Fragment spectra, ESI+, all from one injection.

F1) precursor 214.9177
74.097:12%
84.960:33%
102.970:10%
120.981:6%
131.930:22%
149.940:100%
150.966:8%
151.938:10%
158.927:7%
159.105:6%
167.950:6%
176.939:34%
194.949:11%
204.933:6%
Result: Reads as inorganic or metal-containing ion. Observed at 6.7 min.

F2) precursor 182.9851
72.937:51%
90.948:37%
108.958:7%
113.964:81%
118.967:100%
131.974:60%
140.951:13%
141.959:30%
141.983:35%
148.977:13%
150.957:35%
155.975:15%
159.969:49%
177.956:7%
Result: Reads as inorganic or metal-containing ion. Observed at 7.1 min.

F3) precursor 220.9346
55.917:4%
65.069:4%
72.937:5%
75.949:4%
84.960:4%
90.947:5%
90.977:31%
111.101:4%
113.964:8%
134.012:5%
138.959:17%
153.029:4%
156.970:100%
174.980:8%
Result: Reads as inorganic or metal-containing ion. Observed at 6.8 min.

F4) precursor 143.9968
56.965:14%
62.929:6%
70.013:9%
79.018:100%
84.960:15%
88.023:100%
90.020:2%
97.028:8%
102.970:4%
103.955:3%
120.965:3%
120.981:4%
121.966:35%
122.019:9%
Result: No confident formula. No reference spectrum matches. Observed at 6.9 min.

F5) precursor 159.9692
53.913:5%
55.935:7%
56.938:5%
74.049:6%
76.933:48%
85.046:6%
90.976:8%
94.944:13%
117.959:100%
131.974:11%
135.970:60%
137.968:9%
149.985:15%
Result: Reads as inorganic or metal-containing ion. Observed at 7.1 min.

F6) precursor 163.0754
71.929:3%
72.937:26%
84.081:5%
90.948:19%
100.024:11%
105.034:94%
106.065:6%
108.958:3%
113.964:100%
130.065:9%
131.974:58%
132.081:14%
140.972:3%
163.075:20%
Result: The ion is C10H11O2+. Some main peaks are unassigned, so the spectrum may be mixed. Observed at 6.5 min.

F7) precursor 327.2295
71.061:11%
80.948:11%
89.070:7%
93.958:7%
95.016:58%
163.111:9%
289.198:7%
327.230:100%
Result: No confident formula. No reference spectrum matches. Observed at 7.1 min.

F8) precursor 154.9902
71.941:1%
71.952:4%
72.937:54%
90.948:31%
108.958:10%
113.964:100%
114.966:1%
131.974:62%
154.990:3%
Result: Reads as inorganic or metal-containing ion. Observed at 6.7 min.

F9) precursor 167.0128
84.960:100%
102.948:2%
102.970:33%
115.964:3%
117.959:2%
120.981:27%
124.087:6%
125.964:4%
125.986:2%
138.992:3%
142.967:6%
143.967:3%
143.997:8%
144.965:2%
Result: Reads as inorganic or metal-containing ion. Observed at 7.1 min.

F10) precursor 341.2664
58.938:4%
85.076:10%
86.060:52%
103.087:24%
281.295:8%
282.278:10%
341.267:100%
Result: The ion is C18H38NaO4+. This ion alone may not settle the call. Observed at 7.1 min.

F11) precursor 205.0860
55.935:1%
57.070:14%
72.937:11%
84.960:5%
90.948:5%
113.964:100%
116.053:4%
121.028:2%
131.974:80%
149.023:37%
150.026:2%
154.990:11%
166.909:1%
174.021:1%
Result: The ion is C12H13O3+. This scan alone may not settle the call. Some main peaks are unassigned, so the spectrum may be mixed. Observed at 6.7 min.

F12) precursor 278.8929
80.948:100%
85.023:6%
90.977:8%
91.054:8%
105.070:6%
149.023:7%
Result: Reads as inorganic or metal-containing ion. Observed at 6.6 min.

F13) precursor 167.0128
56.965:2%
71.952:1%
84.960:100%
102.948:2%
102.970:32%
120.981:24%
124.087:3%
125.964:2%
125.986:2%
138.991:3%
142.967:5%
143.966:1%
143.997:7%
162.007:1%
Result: Reads as inorganic or metal-containing ion. Observed at 6.6 min.

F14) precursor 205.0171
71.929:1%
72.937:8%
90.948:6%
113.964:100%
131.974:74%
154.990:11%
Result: Reads as inorganic or metal-containing ion. Observed at 7.1 min.

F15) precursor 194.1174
58.066:19% "C3H8N+ (C8H8O2 lost)"
71.952:6%
107.049:2%
111.968:5%
112.967:2%
129.979:4%
130.966:1%
130.977:1%
130.989:3%
135.044:65% "C8H7O2+ (C3H9N lost)"
136.047:2%
138.066:7%
148.977:6%
194.117:100% "C11H16NO2+ (precursor)"
Result: C11H16NO2+; most likely C11H16NO2 as [M]+. No structure assigned. Observed at 7.1 min.
Structure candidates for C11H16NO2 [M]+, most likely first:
  (4-carboxyphenyl)methyl-trimethylazanium, C[N+](C)(C)Cc1ccc(C(=O)O)cc1 (48%)
  (3-carboxyphenyl)methyl-trimethylazanium, C[N+](C)(C)Cc1cccc(C(=O)O)c1 (3%)
  none of these (49%)

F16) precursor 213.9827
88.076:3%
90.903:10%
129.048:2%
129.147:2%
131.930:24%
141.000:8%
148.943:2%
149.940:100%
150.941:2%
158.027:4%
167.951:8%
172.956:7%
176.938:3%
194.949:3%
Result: Reads as inorganic or metal-containing ion. Observed at 7.0 min.

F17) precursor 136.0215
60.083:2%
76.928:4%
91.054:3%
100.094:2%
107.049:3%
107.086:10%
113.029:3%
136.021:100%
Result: Reads as inorganic or metal-containing ion. This scan alone may not settle the call. Observed at 6.8 min.

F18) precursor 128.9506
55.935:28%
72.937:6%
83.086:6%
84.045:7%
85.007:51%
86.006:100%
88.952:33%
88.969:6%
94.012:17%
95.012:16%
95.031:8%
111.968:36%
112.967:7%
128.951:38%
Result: Reads as inorganic or metal-containing ion. This scan alone may not settle the call. Observed at 6.6 min.

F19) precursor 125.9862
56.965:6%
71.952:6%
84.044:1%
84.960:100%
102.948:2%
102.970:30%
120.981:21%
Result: Probably not a sample metabolite as such: calcium adduct ion, CaC3H4NO2+. Observed at 6.8 min.

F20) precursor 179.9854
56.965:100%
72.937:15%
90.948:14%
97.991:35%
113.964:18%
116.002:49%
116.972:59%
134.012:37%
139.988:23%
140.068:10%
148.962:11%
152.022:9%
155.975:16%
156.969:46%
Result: Reads as inorganic or metal-containing ion. Observed at 6.7 min.

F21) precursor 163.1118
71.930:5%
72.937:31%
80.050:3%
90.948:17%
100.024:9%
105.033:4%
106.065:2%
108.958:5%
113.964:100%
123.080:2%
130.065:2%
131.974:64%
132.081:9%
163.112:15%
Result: Reads as inorganic or metal-containing ion. Observed at 7.0 min.

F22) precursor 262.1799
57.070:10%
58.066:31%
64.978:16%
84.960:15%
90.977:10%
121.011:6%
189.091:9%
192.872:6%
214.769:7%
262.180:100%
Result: Ion formula probably C16H24NO2+. This scan alone may not settle the call. Observed at 6.9 min.

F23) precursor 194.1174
58.066:18% "C3H8N+ (C8H8O2 lost)"
71.952:7%
107.049:3% "C7H7O+ (C4H9NO lost)"
111.968:4%
112.967:1%
129.979:3%
130.967:2%
130.979:1%
130.989:3%
135.044:52% "C8H7O2+ (C3H9N lost)"
136.047:2%
138.066:5%
148.977:3%
194.117:100% "C11H16NO2+ (precursor)"
Result: C11H16NO2+; most likely C11H16NO2 as [M]+. No structure assigned. Observed at 6.6 min.
Structure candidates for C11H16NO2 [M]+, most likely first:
  (4-carboxyphenyl)methyl-trimethylazanium, C[N+](C)(C)Cc1ccc(C(=O)O)cc1 (48%)
  (3-carboxyphenyl)methyl-trimethylazanium, C[N+](C)(C)Cc1cccc(C(=O)O)c1 (3%)
  none of these (49%)

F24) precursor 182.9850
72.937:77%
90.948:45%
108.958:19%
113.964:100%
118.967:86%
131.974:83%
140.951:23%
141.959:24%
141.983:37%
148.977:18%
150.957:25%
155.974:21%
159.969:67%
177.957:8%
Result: Reads as inorganic or metal-containing ion. Observed at 6.6 min.

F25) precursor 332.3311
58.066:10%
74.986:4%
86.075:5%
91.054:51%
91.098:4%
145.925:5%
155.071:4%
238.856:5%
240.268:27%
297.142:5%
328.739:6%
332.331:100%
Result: Candidate ion formulas, none certain: C23H42N+, score 0.64. Under C23H42N+: peaks explained: 240.268 C16H34N+, 91.054 C7H7+, 58.066 C3H8N+. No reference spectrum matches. Observed at 6.9 min.

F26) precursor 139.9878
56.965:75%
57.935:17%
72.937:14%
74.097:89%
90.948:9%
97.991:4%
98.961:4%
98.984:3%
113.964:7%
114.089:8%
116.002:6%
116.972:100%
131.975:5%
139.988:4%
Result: Reads as inorganic or metal-containing ion. Observed at 7.1 min.

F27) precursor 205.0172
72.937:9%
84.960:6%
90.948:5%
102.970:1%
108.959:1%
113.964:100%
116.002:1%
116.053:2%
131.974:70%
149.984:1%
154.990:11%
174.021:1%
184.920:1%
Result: Reads as inorganic or metal-containing ion. Observed at 6.6 min.

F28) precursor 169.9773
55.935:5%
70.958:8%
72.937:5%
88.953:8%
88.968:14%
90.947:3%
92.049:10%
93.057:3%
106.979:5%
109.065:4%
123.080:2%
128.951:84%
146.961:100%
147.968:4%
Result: Reads as inorganic or metal-containing ion. Observed at 6.6 min.

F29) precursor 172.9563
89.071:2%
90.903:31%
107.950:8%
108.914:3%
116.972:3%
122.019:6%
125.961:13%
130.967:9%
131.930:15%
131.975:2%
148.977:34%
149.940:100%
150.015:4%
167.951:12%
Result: Reads as inorganic or metal-containing ion. Observed at 6.8 min.

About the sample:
Instrument: Q Exactive
Study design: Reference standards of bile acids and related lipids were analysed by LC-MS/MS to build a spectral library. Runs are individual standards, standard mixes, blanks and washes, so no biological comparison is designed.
Sample: material: bile acid standard mix; method: C18 reverse phase, positive ESI, Q Exactive; run type: standard
Title: ONR Primary Bile acids
Tags: GNPS, Metabolomics, Bile acids
